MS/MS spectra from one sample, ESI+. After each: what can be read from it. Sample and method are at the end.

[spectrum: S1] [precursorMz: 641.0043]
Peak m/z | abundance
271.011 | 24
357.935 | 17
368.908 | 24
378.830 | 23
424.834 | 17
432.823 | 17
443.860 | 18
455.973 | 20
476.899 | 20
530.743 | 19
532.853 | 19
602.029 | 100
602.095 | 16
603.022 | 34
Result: Reads as inorganic or metal-containing ion. Confidence 0.65. RT = 8 s

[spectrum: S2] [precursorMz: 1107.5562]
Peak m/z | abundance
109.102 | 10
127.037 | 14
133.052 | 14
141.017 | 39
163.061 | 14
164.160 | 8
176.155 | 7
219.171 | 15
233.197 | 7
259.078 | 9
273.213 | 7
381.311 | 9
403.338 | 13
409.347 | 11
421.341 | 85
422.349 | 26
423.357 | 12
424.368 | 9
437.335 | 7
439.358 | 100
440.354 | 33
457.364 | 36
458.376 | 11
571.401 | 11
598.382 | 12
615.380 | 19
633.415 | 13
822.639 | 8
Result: Ion formula C53H87O24+; adduct and structure open. This scan alone may not settle the call. RT = 242 s

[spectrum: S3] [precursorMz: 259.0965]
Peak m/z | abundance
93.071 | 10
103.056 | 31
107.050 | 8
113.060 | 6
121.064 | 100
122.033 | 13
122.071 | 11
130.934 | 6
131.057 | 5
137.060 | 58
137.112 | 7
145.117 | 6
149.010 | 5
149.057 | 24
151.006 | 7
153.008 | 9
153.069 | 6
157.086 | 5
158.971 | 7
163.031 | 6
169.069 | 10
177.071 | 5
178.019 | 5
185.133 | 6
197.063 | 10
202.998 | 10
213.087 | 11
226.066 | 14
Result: Tentatively O-Desmethylangolensin, CC(C(=O)c1ccc(O)cc1O)c1ccc(O)cc1 (C15H14O4, [M+H]+). Likely class: Stilbenes. Confidence 0.58. RT = 277 s.
Candidates for C15H14O4 [M+H]+, with the chance of each: O-Desmethylangolensin, CC(C(=O)c1ccc(O)cc1O)c1ccc(O)cc1 (0.58); other (0.42)
Peak formulas, by exact mass: 177.071: C14H9+; 137.060: C8H9O2+; 121.064: C8H9O+; 113.060: C6H9O2+

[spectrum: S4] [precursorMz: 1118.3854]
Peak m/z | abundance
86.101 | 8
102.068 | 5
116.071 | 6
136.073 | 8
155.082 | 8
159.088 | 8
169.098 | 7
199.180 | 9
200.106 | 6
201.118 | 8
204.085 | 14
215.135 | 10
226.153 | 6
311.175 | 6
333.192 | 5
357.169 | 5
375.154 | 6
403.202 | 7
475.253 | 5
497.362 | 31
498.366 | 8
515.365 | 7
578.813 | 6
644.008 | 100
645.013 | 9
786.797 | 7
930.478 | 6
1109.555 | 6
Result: By mass alone: 155.082 C7H11N2O2+, 116.071 C5H10NO2+. No formula scored well. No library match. RT = 342 s

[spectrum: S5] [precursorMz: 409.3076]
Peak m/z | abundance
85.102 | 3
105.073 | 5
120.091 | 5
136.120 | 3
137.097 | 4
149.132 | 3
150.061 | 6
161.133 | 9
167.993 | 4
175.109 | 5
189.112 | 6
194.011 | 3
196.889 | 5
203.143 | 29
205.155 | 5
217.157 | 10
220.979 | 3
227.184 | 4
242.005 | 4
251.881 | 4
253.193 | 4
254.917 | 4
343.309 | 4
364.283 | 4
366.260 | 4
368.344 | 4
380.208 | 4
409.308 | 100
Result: By mass alone: 161.133 C12H17+, 149.132 C11H17+. No formula scored well. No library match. RT = 461 s

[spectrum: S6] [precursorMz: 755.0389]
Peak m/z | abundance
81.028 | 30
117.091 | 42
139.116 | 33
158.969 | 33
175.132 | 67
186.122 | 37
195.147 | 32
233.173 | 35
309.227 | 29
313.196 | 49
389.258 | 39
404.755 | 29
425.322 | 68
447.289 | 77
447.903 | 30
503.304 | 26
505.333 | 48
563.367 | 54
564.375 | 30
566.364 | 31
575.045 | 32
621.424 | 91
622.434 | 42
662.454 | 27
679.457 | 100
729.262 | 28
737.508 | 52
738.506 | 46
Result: By mass alone: 117.091 C6H13O2+. No formula scored well. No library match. RT = 541 s

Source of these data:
Sample origin: Mus musculus
Mass spectrometer: impact
Sample metadata: method: C18 RP-UHPLC, Bruker Maxis Impact, positive ESI; extract: methanol-water (1:1); health: healthy; material: caecum tissue
Dataset: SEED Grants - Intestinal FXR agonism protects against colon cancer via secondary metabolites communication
Keywords: SEED Grants, Mouse, GNPS, Metabolomics
Repository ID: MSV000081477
